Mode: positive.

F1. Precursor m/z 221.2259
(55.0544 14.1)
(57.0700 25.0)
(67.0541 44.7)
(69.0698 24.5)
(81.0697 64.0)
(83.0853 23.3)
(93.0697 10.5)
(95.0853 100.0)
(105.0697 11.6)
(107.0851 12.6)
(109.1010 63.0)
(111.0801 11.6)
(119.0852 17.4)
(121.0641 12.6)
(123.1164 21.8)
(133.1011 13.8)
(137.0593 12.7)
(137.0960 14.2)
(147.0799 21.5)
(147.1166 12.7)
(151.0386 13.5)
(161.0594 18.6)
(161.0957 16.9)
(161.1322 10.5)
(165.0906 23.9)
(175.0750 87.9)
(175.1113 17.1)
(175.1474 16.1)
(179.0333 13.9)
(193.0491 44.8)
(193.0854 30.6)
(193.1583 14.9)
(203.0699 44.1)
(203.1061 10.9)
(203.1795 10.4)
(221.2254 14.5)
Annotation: Composition C16H29+; not identified further. Elutes at 12 s.

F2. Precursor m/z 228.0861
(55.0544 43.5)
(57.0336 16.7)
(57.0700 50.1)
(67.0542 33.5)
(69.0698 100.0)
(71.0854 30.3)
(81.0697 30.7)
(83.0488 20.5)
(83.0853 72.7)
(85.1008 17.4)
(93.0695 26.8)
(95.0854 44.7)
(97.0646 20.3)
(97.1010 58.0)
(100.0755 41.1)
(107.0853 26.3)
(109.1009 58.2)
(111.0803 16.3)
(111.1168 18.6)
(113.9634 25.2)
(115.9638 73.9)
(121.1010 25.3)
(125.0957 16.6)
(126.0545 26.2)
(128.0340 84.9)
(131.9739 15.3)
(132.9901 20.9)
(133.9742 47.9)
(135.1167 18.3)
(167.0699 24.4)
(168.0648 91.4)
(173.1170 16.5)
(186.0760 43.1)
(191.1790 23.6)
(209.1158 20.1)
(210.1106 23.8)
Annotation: Ion formula probably C10H14NO5+. Another ion of the same compound would help confirm this. Estimated probability 0.80. Elutes at 12 s.
Fragment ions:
55.0544 = C4H7+ loss of C6H7NO5
57.0336 = C3H5O+ loss of C7H9NO4
57.0700 = C4H9+ loss of C6H5NO5
67.0542 = C5H7+ loss of C5H7NO5
69.0698 = C5H9+ loss of C5H5NO5
71.0854 = C5H11+ loss of C5H3NO5
81.0697 = C6H9+ loss of C4H5NO5
83.0488 = C5H7O+ loss of C5H7NO4
83.0853 = C6H11+ loss of C4H3NO5
93.0695 = C7H9+ loss of C3H5NO5
95.0854 = C7H11+ loss of C3H3NO5
97.0646 = C6H9O+ loss of C4H5NO4
97.1010 = C7H13+ loss of C3HNO5
100.0755 = C5H10NO+ loss of C5H4O4
107.0853 = C8H11+ loss of C2H3NO5
109.1009 = C8H13+ loss of C2HNO5
111.0803 = C7H11O+ loss of C3H3NO4
125.0957 = C8H13O+ loss of C2HNO4
126.0545 = C6H8NO2+ loss of C4H6O3
128.0340 = C5H6NO3+ loss of C5H8O2
167.0699 = C9H11O3+ loss of CH3NO2
168.0648 = C8H10NO3+ loss of C2H4O2
186.0760 = C8H12NO4+ loss of C2H2O

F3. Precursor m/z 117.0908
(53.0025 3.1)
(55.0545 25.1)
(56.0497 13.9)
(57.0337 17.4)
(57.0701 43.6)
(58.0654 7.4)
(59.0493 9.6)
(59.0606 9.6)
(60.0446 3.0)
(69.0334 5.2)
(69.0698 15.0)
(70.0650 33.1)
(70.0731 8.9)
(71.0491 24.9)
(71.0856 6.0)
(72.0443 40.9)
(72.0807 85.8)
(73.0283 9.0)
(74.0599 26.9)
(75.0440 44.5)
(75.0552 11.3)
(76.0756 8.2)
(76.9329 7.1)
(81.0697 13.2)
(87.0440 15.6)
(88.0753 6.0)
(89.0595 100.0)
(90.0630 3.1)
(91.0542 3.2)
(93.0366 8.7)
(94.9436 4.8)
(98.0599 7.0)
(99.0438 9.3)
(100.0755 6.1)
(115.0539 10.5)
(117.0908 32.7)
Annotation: Mass differences fit C2H4 to 89.0595, C3H6 to 75.0440, C2H6O to 71.0491, C2H4O2 to 57.0701. Fragments with one fitting formula: 89.0595 C4H9O2+, 88.0753 C4H10NO+, 87.0440 C4H7O2+, 76.0756 C3H10NO+, 75.0552 C2H7N2O+, 75.0440 C3H7O2+, 74.0599 C3H8NO+, 73.0283 C3H5O2+, 72.0807 C4H10N+, 72.0443 C3H6NO+, 71.0856 C5H11+, 71.0491 C4H7O+, 70.0650 C4H8N+, 69.0698 C5H9+, 59.0606 C2H7N2+, 59.0493 C3H7O+, 58.0654 C3H8N+, 57.0701 C4H9+, 57.0337 C3H5O+, 56.0497 C3H6N+, 55.0545 C4H7+. Elutes at 7 s.

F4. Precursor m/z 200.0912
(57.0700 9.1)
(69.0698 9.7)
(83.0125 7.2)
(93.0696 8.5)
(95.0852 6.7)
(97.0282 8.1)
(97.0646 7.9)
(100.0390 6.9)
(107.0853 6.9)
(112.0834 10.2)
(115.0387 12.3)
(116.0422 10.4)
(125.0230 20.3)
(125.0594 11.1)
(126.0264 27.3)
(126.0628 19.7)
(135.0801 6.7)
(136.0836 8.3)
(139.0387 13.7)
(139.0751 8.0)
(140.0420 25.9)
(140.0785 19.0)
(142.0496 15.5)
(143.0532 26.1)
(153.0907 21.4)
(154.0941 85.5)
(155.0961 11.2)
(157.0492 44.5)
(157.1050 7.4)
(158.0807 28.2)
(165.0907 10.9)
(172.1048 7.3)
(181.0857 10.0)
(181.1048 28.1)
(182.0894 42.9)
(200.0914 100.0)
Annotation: Composition C9H14NO4+; not identified further. Possibly formed in the source. Elutes at 6 s.

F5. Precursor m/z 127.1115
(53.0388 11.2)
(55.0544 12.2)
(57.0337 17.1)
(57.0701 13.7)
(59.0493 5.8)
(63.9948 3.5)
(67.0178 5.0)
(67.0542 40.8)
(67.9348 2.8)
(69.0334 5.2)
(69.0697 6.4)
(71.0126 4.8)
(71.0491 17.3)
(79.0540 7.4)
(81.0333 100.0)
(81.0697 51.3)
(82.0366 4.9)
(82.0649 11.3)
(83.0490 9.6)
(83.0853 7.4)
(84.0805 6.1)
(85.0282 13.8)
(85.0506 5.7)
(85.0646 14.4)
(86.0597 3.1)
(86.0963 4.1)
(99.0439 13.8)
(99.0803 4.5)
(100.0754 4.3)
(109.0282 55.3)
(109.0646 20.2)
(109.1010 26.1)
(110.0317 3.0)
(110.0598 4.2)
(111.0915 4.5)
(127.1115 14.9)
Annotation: C8H15O+; most likely C8H14O as [M+H]+. No structure assigned. Elutes at 7 s.

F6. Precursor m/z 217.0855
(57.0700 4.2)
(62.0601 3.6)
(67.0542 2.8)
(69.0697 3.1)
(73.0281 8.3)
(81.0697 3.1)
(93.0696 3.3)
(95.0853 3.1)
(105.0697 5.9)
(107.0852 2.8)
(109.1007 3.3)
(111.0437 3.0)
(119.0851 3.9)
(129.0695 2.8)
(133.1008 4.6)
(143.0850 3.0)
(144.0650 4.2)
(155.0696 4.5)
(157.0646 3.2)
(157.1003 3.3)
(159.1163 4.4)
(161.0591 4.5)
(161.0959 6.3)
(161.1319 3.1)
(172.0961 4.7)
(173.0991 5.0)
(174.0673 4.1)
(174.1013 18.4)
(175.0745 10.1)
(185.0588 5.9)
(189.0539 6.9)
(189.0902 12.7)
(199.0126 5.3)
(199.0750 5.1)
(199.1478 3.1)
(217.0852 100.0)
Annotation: Composition C13H13O3+; not identified further. Estimated probability 1.00. Elutes at 10 s.
Fragment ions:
67.0542 = C5H7+ loss of C8H6O3
69.0697 = C5H9+ loss of C8H4O3
73.0281 = C3H5O2+ loss of C10H8O
81.0697 = C6H9+ loss of C7H4O3
93.0696 = C7H9+ loss of C6H4O3
105.0697 = C8H9+ loss of C5H4O3
111.0437 = C6H7O2+ loss of C7H6O
119.0851 = C9H11+ loss of C4H2O3
129.0695 = C10H9+ loss of C3H4O3
133.1008 = C10H13+ loss of C3O3
143.0850 = C11H11+ loss of C2H2O3
157.0646 = C11H9O+ loss of C2H4O2
161.0591 = C10H9O2+ loss of C3H4O
161.0959 = C11H13O+ loss of C2O2
174.0673 = C11H10O2+•
175.0745 = C11H11O2+ loss of C2H2O
185.0588 = C12H9O2+ loss of CH4O
189.0539 = C11H9O3+ loss of C2H4
189.0902 = C12H13O2+ loss of CO
199.0750 = C13H11O2+ loss of H2O
217.0852 = C13H13O3+ precursor

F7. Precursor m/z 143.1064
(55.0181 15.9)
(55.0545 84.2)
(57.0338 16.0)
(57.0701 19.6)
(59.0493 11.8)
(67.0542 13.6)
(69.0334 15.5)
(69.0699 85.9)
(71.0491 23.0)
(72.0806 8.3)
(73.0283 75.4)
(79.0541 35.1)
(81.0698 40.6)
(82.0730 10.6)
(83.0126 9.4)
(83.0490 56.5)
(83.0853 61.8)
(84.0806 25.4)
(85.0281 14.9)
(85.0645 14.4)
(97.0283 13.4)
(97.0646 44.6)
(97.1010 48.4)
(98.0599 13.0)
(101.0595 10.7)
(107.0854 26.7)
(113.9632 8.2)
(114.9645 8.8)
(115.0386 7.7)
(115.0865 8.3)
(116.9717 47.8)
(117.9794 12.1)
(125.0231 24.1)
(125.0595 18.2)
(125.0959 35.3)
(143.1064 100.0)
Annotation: Mass differences fit H2O to 125.0959, CH2O2 to 97.1010, C2H6O to 97.0646, C2H4O2 to 83.0853. Fragments with one fitting formula: 125.0959 C8H13O+, 115.0865 C5H11N2O+, 101.0595 C5H9O2+, 98.0599 C5H8NO+, 97.1010 C7H13+, 97.0646 C6H9O+, 85.0645 C5H9O+, 85.0281 C4H5O2+, 84.0806 C5H10N+, 83.0853 C6H11+, 83.0490 C5H7O+, 81.0698 C6H9+, 73.0283 C3H5O2+, 72.0806 C4H10N+, 71.0491 C4H7O+, 69.0699 C5H9+, 69.0334 C4H5O+, 67.0542 C5H7+, 59.0493 C3H7O+, 57.0701 C4H9+, 57.0338 C3H5O+, 55.0545 C4H7+, 55.0181 C3H3O+. Elutes at 6 s.

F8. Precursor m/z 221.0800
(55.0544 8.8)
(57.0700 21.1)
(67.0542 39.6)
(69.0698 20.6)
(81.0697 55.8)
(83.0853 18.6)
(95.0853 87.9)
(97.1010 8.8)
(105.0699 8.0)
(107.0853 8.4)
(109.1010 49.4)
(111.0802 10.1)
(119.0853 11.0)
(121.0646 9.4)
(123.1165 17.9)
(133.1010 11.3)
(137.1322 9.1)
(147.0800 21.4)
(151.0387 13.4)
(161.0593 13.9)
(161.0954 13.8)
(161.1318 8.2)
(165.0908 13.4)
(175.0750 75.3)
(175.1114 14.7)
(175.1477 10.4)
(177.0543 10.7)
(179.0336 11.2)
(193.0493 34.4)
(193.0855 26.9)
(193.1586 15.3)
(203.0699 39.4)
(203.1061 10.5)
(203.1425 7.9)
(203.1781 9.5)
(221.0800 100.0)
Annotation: Composition C12H13O4+; not identified further. Possibly formed in the source. Estimated probability 0.99. Elutes at 9 s.
Fragment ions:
55.0544 = C4H7+ loss of C8H6O4
57.0700 = C4H9+ loss of C8H4O4
67.0542 = C5H7+ loss of C7H6O4
69.0698 = C5H9+ loss of C7H4O4
81.0697 = C6H9+ loss of C6H4O4
105.0699 = C8H9+ loss of C4H4O4
107.0853 = C8H11+ loss of C4H2O4
119.0853 = C9H11+ loss of C3H2O4
121.0646 = C8H9O+ loss of C4H4O3
133.1010 = C10H13+ loss of C2O4
147.0800 = C10H11O+ loss of C2H2O3
151.0387 = C8H7O3+ loss of C4H6O
161.0593 = C10H9O2+ loss of C2H4O2
165.0908 = C10H13O2+ loss of C2O2
175.0750 = C11H11O2+ loss of CH2O2
177.0543 = C10H9O3+ loss of C2H4O
179.0336 = C9H7O4+ loss of C3H6
193.0493 = C10H9O4+ loss of C2H4
193.0855 = C11H13O3+ loss of CO
203.0699 = C12H11O3+ loss of H2O
221.0800 = C12H13O4+ precursor

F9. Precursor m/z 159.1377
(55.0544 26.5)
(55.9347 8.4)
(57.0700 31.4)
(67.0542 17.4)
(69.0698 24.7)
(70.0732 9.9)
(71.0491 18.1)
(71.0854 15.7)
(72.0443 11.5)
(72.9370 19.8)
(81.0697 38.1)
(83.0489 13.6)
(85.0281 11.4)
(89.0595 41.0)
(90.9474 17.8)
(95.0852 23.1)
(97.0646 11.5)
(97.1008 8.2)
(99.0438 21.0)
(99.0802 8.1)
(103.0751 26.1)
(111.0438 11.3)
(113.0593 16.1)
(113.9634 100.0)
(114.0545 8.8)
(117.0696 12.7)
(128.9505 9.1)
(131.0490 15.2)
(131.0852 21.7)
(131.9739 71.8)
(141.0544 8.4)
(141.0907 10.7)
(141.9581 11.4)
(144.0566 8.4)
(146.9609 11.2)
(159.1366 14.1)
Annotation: C9H19O2+; most likely C9H18O2 as [M+H]+. No structure assigned. Elutes at 11 s.

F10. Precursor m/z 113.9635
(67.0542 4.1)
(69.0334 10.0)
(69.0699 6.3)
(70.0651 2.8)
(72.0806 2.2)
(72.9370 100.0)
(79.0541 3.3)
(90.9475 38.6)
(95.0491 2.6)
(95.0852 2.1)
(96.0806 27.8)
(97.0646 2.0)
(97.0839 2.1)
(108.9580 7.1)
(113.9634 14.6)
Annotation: Probably not a sample metabolite as such: iron adduct ion, FeC2H4NO+. A better scan would help confirm this. Estimated probability 0.95. Elutes at 13 s.

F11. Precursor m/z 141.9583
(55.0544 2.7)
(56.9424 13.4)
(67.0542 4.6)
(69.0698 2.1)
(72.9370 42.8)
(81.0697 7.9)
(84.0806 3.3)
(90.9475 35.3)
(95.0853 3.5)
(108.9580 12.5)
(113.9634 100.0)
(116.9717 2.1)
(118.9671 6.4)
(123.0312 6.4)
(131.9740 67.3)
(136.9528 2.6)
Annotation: Reads as inorganic or metal-containing ion. Estimated probability 0.80. Elutes at 9 s.

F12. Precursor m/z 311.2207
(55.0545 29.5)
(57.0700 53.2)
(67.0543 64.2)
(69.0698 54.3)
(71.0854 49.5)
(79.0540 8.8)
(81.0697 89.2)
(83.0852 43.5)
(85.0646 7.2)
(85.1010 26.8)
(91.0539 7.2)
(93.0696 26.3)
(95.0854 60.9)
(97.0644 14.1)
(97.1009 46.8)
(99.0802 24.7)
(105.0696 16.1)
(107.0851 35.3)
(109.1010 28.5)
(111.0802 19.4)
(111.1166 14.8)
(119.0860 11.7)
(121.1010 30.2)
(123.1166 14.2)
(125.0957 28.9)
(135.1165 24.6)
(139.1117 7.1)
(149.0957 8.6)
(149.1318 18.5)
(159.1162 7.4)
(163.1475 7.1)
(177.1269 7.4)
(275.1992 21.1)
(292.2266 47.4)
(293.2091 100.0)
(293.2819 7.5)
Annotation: Composition C18H31O4+; not identified further. Estimated probability 1.00. Elutes at 10 s.
Fragment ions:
55.0545 = C4H7+
57.0700 = C4H9+
67.0543 = C5H7+
69.0698 = C5H9+
71.0854 = C5H11+
79.0540 = C6H7+
81.0697 = C6H9+
83.0852 = C6H11+
85.0646 = C5H9O+
85.1010 = C6H13+
91.0539 = C7H7+
93.0696 = C7H9+
95.0854 = C7H11+
97.0644 = C6H9O+
97.1009 = C7H13+
99.0802 = C6H11O+
105.0696 = C8H9+
107.0851 = C8H11+
109.1010 = C8H13+
111.0802 = C7H11O+
111.1166 = C8H15+
119.0860 = C9H11+ loss of C9H20O4
123.1166 = C9H15+ loss of C9H16O4
125.0957 = C8H13O+ loss of C10H18O3
135.1165 = C10H15+ loss of C8H16O4
139.1117 = C9H15O+ loss of C9H16O3
149.0957 = C10H13O+ loss of C8H18O3
149.1318 = C11H17+ loss of C7H14O4
159.1162 = C12H15+ loss of C6H16O4
163.1475 = C12H19+ loss of C6H12O4
177.1269 = C12H17O+ loss of C6H14O3
275.1992 = C18H27O2+ loss of 2 H2O

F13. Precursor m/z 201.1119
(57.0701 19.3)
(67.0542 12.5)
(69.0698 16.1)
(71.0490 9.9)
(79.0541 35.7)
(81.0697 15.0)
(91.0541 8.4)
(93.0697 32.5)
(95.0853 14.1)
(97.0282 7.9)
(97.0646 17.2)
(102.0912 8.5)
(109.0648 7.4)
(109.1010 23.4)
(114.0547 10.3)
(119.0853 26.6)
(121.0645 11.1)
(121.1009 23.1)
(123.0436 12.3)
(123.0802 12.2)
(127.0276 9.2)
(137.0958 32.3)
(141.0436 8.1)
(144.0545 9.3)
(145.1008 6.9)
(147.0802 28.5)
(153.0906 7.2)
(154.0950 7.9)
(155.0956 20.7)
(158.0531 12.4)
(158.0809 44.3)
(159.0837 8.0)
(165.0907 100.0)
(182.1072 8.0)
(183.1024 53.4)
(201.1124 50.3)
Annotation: C10H17O4+; most likely C10H16O4 as [M+H]+. No structure assigned. Estimated probability 0.86. Elutes at 8 s.
Fragment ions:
57.0701 = C4H9+ loss of C6H8O4
67.0542 = C5H7+ loss of C5H10O4
69.0698 = C5H9+ loss of C5H8O4
71.0490 = C4H7O+ loss of C6H10O3
79.0541 = C6H7+ loss of C4H10O4
81.0697 = C6H9+ loss of C4H8O4
91.0541 = C7H7+ loss of C3H10O4
93.0697 = C7H9+ loss of C3H8O4
95.0853 = C7H11+ loss of C3H6O4
97.0282 = C5H5O2+ loss of C5H12O2
97.0646 = C6H9O+ loss of C4H8O3
109.0648 = C7H9O+ loss of C3H8O3
109.1010 = C8H13+ loss of C2H4O4
119.0853 = C9H11+ loss of CH6O4
121.0645 = C8H9O+ loss of C2H8O3
123.0436 = C7H7O2+ loss of C3H10O2
123.0802 = C8H11O+ loss of C2H6O3
137.0958 = C9H13O+ loss of CH2O2 + H2O
147.0802 = C10H11O+ loss of 3 H2O
153.0906 = C9H13O2+ loss of CH4O2
165.0907 = C10H13O2+ loss of 2 H2O
201.1124 = C10H17O4+ precursor

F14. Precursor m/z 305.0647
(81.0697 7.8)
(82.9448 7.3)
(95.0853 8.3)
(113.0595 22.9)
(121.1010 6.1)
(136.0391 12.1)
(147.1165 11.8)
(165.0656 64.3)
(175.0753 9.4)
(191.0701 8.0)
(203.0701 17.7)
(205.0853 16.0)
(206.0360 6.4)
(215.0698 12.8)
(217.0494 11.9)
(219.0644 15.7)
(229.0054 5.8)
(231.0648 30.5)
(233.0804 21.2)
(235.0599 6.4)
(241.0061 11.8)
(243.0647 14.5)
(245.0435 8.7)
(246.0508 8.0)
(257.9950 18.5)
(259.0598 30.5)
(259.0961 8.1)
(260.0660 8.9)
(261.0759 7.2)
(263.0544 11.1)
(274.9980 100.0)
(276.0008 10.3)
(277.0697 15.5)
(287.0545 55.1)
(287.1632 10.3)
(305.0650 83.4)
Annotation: C15H13O7+; most likely C15H12O7 as [M+H]+. No structure assigned. Elutes at 7 s.

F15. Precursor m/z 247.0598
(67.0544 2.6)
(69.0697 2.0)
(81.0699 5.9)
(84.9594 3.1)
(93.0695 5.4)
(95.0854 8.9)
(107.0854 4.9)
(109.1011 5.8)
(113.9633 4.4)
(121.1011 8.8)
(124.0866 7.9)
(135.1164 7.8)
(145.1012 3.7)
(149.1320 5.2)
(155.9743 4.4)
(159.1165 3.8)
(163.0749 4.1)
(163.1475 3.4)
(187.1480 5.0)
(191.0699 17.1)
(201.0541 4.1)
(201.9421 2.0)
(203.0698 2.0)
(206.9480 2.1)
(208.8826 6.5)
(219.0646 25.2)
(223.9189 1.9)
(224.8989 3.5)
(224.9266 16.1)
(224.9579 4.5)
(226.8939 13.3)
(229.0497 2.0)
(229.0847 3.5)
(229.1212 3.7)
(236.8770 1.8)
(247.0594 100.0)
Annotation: Composition C13H11O5+; not identified further. A better scan would help confirm this. Elutes at 13 s.

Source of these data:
Sample origin: Alternaria
Mass spectrometer: Q Exactive
Study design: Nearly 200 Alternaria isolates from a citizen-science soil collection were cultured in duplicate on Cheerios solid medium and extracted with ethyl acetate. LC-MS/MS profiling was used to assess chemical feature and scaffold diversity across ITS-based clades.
Extract: ethyl acetate
Material: fungal culture extract
Time: 3 weeks
Method: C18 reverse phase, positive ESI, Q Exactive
Dataset: Chemical and Genetic Fungal Diversity
